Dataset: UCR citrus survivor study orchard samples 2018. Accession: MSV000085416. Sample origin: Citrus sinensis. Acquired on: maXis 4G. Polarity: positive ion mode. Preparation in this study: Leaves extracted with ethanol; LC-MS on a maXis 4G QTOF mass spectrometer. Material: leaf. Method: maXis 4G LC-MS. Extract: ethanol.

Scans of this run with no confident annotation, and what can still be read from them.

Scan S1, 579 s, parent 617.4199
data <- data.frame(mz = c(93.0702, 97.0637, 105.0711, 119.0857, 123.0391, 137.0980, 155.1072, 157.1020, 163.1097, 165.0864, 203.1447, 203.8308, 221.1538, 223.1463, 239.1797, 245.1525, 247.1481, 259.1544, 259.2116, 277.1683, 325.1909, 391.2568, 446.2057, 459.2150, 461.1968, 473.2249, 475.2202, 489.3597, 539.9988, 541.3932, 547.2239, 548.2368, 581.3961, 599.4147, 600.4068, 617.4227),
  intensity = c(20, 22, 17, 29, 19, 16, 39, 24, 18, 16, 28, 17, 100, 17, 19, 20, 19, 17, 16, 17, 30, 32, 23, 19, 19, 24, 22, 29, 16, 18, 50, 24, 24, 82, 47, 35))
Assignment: Ion formula probably C40H57O5+.

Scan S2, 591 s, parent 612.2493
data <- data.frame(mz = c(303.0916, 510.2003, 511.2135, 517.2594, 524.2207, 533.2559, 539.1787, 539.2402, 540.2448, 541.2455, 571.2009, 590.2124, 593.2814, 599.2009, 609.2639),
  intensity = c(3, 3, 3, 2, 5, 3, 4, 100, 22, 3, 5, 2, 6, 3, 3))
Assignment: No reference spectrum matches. Tentative formulas, best first: C33H37F3N3O3S+, score 0.34.

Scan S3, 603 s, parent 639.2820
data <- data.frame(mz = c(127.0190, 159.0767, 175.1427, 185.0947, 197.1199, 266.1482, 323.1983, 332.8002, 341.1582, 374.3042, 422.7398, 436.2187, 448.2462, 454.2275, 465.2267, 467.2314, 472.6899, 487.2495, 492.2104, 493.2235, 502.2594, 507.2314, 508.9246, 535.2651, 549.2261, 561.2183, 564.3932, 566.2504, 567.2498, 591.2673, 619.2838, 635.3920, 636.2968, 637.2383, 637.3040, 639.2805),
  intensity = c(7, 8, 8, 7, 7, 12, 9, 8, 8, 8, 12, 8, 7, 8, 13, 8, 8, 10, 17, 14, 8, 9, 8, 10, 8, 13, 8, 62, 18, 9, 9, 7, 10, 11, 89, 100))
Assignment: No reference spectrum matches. Formula: undetermined. Losses from the precursor: C6H10O4 to 493.2235. Low-mass fragments fit 159.0767 C6H11N2O3+.

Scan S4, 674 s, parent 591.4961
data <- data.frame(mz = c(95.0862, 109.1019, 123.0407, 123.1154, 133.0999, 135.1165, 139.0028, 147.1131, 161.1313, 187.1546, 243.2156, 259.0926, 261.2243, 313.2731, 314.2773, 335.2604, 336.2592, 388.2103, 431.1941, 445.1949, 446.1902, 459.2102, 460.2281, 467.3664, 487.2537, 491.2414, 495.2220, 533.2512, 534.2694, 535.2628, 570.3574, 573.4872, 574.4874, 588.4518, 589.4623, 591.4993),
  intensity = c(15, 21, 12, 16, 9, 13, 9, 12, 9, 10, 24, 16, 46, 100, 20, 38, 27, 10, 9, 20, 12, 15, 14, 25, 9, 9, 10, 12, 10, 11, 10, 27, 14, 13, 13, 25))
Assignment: Ion formula probably C35H68NaO5+. Much of the strong signal is not assigned to this ion.

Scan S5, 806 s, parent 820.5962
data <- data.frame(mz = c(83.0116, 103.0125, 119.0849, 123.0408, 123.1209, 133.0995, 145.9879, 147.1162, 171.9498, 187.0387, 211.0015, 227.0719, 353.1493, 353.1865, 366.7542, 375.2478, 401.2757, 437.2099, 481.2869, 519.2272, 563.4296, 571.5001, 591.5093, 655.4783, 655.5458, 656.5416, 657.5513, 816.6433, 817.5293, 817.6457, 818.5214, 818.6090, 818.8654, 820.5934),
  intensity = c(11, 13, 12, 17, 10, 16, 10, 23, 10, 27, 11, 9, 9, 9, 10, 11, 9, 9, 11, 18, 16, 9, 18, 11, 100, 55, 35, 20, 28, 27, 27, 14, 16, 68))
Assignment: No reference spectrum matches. Formula: undetermined. Low-mass fragments fit 147.1162 C11H15+, 119.0849 C9H11+.
